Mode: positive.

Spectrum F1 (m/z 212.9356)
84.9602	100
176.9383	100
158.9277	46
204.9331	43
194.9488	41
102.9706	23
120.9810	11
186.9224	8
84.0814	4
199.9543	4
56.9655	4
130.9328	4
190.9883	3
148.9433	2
Likely inorganic or metal-containing ion. tR 0.2 min.

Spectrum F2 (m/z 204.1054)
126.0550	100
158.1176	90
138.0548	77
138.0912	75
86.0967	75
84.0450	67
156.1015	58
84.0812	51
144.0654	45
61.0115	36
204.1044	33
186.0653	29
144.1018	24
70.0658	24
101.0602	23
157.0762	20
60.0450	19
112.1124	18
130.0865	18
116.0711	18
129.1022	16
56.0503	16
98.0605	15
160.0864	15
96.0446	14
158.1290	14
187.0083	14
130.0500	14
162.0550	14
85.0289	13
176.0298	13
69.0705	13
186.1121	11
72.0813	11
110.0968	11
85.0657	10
Best ion formula, uncertain: C9H18NO2S+. This spectrum alone may not be enough to confirm it. tR 0.4 min.
Peak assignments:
  56.0503 C3H6N+ (loss of C6H12O2S)
  60.0450 C2H6NO+ (loss of C7H12OS)
  61.0115 C2H5S+ (loss of C7H13NO2)
  69.0705 C5H9+ (loss of C4H9NO2S)
  70.0658 C4H8N+ (loss of C5H10O2S)
  72.0813 C4H10N+ (loss of C5H8O2S)
  84.0450 C4H6NO+ (loss of C5H12OS)
  84.0812 C5H10N+ (loss of C4H8O2S)
  85.0289 C4H5O2+ (loss of C5H13NS)
  85.0657 C5H9O+ (loss of C4H9NOS)
  86.0967 C5H12N+ (loss of C4H6O2S)
  96.0446 C5H6NO+ (loss of C4H12OS)
  98.0605 C5H8NO+ (loss of C4H10OS)
  101.0602 C5H9O2+ (loss of C4H9NS)
  110.0968 C7H12N+ (loss of C2H6O2S)
  112.1124 C7H14N+ (loss of C2H4O2S)
  116.0711 C5H10NO2+ (loss of C4H8S)
  126.0550 C6H8NO2+ (loss of C3H10S)
  130.0865 C6H12NO2+ (loss of C3H6S)
  138.0912 C8H12NO+ (loss of CH6OS)
  144.1018 C7H14NO2+ (loss of C2H4S)
  156.1015 C8H14NO2+ (loss of CH4S)
  158.1176 C8H16NO2+ (loss of CH2S)
  204.1044 C9H18NO2S+ precursor
Possible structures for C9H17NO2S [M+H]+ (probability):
  2-pentyl-1,3-thiazolidine-4-carboxylic acid, CCCCCC1NC(C(=O)O)CS1: 0.13
  2-pentan-2-yl-1,3-thiazolidine-4-carboxylic acid, CCCC(C)C1NC(C(=O)O)CS1: 0.06
  CCC(C)CC1NC(C(=O)O)CS1 (in silico): 0.03
  none of these: 0.78

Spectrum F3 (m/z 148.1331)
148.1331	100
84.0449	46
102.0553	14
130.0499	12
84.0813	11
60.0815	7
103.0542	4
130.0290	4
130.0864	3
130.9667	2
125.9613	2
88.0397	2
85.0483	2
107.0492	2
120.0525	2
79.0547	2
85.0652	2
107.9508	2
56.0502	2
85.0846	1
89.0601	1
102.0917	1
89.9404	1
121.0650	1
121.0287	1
Best ion formula, uncertain: C7H18NO2+. tR 0.5 min.

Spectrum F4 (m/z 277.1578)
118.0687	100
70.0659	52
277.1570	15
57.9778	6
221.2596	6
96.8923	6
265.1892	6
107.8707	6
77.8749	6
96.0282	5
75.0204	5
Likely formula C12H24N2O3S ([M+H]+, ion C12H25N2O3S+). Likely class: Carboxylic acids and derivatives. This scan alone may not settle the call. tR 2.0 min.
Peak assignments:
  70.0659 C4H8N+
  118.0687 C5H12NS+ (loss of C7H13NO3)
  277.1570 C12H25N2O3S+ precursor

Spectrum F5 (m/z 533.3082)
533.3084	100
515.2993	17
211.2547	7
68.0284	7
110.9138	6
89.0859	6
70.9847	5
Best ion formula, uncertain: C28H46NaO8+. tR 3.5 min.

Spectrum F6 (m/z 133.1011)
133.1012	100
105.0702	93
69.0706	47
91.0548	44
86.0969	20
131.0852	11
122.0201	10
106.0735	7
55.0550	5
Losses from the precursor: C2H4 to 105.0702, C3H6 to 91.0548. By mass alone: 105.0702 C8H9+, 91.0548 C7H7+. Often a marker: 91.0548 (benzyl or tropylium); isomers are possible. No formula scored well. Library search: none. tR 3.7 min.

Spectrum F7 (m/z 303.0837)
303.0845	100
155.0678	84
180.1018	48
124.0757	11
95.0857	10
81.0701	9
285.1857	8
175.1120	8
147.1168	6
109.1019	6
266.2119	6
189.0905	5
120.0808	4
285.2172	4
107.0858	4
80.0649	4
Best ion formula, uncertain: C14H16NaO6+. tR 3.7 min.
Peak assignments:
  81.0701 C6H9+
  95.0857 C7H11+
  107.0858 C8H11+ (loss of C6H5NaO6)
  109.1019 C8H13+ (loss of C6H3NaO6)
  147.1168 C11H15+ (loss of C3HNaO6)
  155.0678 C6H12NaO3+ (loss of C8H4O3)
  175.1120 C12H15O+ (loss of C2HNaO5)
  189.0905 C12H13O2+ (loss of C2H3NaO4)
  303.0845 C14H16NaO6+ precursor
Possible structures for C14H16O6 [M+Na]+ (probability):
  CC1(C)OCC(COC(=O)c2ccccc2C(=O)O)O1: 0.19
  2-(5-carboxypentoxycarbonyl)benzoic acid, O=C(O)CCCCCOC(=O)c1ccccc1C(=O)O: 0.05
  none of these: 0.76

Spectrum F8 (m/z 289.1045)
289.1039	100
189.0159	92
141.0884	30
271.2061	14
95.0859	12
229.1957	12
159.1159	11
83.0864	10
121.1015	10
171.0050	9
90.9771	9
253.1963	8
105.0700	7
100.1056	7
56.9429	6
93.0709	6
Best ion formula, uncertain: C14H18NaO5+. tR 3.8 min.
Peak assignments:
  83.0864 C6H11+
  93.0709 C7H9+ (loss of C7H9NaO5)
  95.0859 C7H11+ (loss of C7H7NaO5)
  105.0700 C8H9+ (loss of C6H9NaO5)
  121.1015 C9H13+ (loss of C5H5NaO5)
  141.0884 C6H14NaO2+ (loss of C8H4O3)
  189.0159 C8H6NaO4+ (loss of C6H12O)
  289.1039 C14H18NaO5+ precursor

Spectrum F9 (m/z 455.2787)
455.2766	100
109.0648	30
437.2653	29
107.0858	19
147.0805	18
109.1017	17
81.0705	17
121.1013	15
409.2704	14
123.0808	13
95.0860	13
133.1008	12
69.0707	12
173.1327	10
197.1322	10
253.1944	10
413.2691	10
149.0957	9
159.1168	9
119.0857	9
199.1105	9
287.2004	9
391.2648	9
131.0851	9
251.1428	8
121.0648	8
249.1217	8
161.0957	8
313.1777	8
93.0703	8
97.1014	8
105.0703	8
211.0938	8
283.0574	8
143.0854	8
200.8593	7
Losses from the precursor: C2H2O to 413.2691. By mass alone: 173.1327 C13H17+, 159.1168 C12H15+, 143.0854 C11H11+, 123.0808 C8H11O+, 121.1013 C9H13+, 121.0648 C8H9O+, 119.0857 C9H11+, 109.1017 C8H13+, 109.0648 C7H9O+, 107.0858 C8H11+, 105.0703 C8H9+, 97.1014 C7H13+, 95.0860 C7H11+, 93.0703 C7H9+, 81.0705 C6H9+. No formula scored well. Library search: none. tR 4.6 min.

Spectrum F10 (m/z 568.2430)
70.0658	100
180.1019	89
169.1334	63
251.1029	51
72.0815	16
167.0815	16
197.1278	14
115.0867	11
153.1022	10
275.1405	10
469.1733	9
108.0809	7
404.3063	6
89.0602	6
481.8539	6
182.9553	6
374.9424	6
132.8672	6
By mass alone: 169.1334 C9H17N2O+, 167.0815 C8H11N2O2+, 153.1022 C8H13N2O+, 115.0867 C5H11N2O+, 108.0809 C7H10N+, 89.0602 C4H9O2+. No formula scored well. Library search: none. tR 4.6 min.

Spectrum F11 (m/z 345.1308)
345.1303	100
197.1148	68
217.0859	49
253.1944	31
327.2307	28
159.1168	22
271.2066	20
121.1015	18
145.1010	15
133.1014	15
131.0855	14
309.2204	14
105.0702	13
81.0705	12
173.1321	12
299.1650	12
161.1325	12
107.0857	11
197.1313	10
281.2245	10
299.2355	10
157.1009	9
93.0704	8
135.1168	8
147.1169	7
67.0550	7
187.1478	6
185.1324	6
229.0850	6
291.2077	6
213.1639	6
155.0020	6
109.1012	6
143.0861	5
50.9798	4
Best ion formula, uncertain: C17H22NaO6+. tR 4.6 min.
Peak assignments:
  67.0550 C5H7+
  81.0705 C6H9+
  93.0704 C7H9+
  105.0702 C8H9+
  107.0857 C8H11+
  109.1012 C8H13+
  121.1015 C9H13+
  131.0855 C10H11+
  133.1014 C10H13+
  135.1168 C10H15+
  143.0861 C11H11+
  145.1010 C11H13+
  147.1169 C11H15+ (loss of C6H7NaO6)
  157.1009 C12H13+ (loss of C5H9NaO6)
  159.1168 C12H15+ (loss of C5H7NaO6)
  161.1325 C12H17+ (loss of C5H5NaO6)
  173.1321 C13H17+ (loss of C4H5NaO6)
  185.1324 C14H17+ (loss of C3H5NaO6)
  187.1478 C14H19+ (loss of C3H3NaO6)
  197.1148 C9H18NaO3+ (loss of C8H4O3)
  217.0859 C13H13O3+ (loss of C4H9NaO3)
  345.1303 C17H22NaO6+ precursor

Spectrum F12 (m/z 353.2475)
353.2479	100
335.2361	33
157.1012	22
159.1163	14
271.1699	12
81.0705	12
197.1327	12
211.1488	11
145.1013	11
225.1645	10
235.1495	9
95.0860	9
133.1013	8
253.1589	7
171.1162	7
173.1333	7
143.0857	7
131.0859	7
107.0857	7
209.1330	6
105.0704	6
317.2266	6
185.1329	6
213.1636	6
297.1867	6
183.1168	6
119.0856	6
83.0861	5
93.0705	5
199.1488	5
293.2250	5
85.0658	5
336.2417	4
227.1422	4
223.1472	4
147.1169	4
The ion is C24H33O2+. Likely class: Steroids and steroid derivatives. tR 4.7 min.
Peak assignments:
  81.0705 C6H9+
  83.0861 C6H11+
  85.0658 C5H9O+
  93.0705 C7H9+
  95.0860 C7H11+
  105.0704 C8H9+
  107.0857 C8H11+
  119.0856 C9H11+
  131.0859 C10H11+
  133.1013 C10H13+
  143.0857 C11H11+
  145.1013 C11H13+
  147.1169 C11H15+
  157.1012 C12H13+ (loss of C12H20O2)
  159.1163 C12H15+ (loss of C12H18O2)
  171.1162 C13H15+ (loss of C11H18O2)
  173.1333 C13H17+ (loss of C11H16O2)
  183.1168 C14H15+ (loss of C10H18O2)
  185.1329 C14H17+ (loss of C10H16O2)
  197.1327 C15H17+ (loss of C9H16O2)
  199.1488 C15H19+ (loss of C9H14O2)
  209.1330 C16H17+ (loss of C8H16O2)
  211.1488 C16H19+ (loss of C8H14O2)
  213.1636 C16H21+ (loss of C8H12O2)
  225.1645 C17H21+ (loss of C7H12O2)
  253.1589 C18H21O+ (loss of C6H12O)
  271.1699 C18H23O2+ (loss of C6H10)
  317.2266 C24H29+ (loss of 2 H2O)
  353.2479 C24H33O2+ precursor

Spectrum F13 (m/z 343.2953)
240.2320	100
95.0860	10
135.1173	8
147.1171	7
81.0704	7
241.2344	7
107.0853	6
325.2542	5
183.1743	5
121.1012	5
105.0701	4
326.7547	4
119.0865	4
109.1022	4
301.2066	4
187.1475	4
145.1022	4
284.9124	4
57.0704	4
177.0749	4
The ion is C19H39N2O3+. Likely class: Carboxylic acids and derivatives. tR 4.9 min.
Peak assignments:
  81.0704 C6H9+
  95.0860 C7H11+
  105.0701 C8H9+
  107.0853 C8H11+
  109.1022 C8H13+
  119.0865 C9H11+
  121.1012 C9H13+
  135.1173 C10H15+
  147.1171 C11H15+ (loss of C8H24N2O3)
  183.1743 C12H23O+ (loss of C7H16N2O2)
  187.1475 C14H19+ (loss of C5H20N2O3)
  240.2320 C15H30NO+ (loss of C4H9NO2)
Possible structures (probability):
  Lauramidopropyl betaine, CCCCCCCCCCCC(=O)NCCC[N+](C)(C)CC(=O)[O-] as [M+H]+: 0.30
  acetyloxy-[3-(dodecanoylamino)propyl]-dimethylazanium, CCCCCCCCCCCC(=O)NCCC[N+](C)(C)OC(C)=O as [M]+: 0.05
  none of these: 0.65

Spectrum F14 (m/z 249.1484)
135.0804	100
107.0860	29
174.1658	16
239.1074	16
Likely formula C15H20O3 ([M+H]+, ion C15H21O3+). tR 5.5 min.
Peak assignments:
  107.0860 C8H11+ (loss of C7H10O3)
  135.0804 C9H11O+ (loss of C6H10O2)
Possible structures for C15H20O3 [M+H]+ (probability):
  Cc1ccc2c(c1C)OC(C)(CCC(=O)O)CC2: 0.13
  none of these: 0.87

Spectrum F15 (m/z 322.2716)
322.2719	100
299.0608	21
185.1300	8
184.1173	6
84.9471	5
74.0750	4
The ion is C18H37NNaO2+. This ion alone may not settle the call. tR 5.9 min.

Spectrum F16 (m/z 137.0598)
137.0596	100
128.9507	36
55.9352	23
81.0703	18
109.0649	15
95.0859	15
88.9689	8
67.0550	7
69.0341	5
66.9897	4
The ion is C8H9O2+. tR 5.9 min.

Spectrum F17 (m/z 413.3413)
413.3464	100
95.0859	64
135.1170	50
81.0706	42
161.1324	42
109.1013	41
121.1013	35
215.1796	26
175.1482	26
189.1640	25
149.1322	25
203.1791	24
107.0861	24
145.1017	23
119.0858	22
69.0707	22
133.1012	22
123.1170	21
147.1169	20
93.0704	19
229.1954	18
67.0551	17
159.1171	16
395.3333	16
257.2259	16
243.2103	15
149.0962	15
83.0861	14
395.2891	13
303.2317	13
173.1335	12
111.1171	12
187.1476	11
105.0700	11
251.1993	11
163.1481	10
By mass alone: 163.1481 C12H19+, 161.1324 C12H17+, 159.1171 C12H15+, 149.1322 C11H17+, 149.0962 C10H13O+, 147.1169 C11H15+, 145.1017 C11H13+, 135.1170 C10H15+, 133.1012 C10H13+, 123.1170 C9H15+, 121.1013 C9H13+, 119.0858 C9H11+, 111.1171 C8H15+, 109.1013 C8H13+, 107.0861 C8H11+, 105.0700 C8H9+, 95.0859 C7H11+, 93.0704 C7H9+, 83.0861 C6H11+. No formula scored well. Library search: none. tR 6.2 min.

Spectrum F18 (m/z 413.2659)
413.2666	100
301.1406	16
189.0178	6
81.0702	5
Likely formula C24H38O4 ([M+Na]+, ion C24H38NaO4+). Likely class: Benzene and substituted derivatives. tR 9.0 min.
Peak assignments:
  81.0702 C6H9+
  301.1406 C16H22NaO4+ (loss of C8H16)
  413.2666 C24H38NaO4+ precursor
Possible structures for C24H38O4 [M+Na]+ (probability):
  Dioctyl Phthalate, CCCCCCCCOC(=O)c1ccccc1C(=O)OCCCCCCCC: 0.30
  Diisooctyl phthalate, CC(C)CCCCCOC(=O)c1ccccc1C(=O)OCCCCCC(C)C: 0.21
  bis(2-methylheptyl) benzene-1,2-dicarboxylate, CCCCCC(C)COC(=O)c1ccccc1C(=O)OCC(C)CCCCC: 0.04
  none of these: 0.45

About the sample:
Source: Rattus norvegicus
Instrument: Q Exactive
Run details: strain: Sprague Dawley; extract: methanol-water methanol-water (1:1); latitude and longitude as deposited: 42.06 N, 87.67 W; time: time point 3; treatment: control diet; material: feces; sleep: ad libitum; method: C18 reverse phase, positive mode, Q Exactive
Project: ONR Primary - Stool and Plasma
Accession: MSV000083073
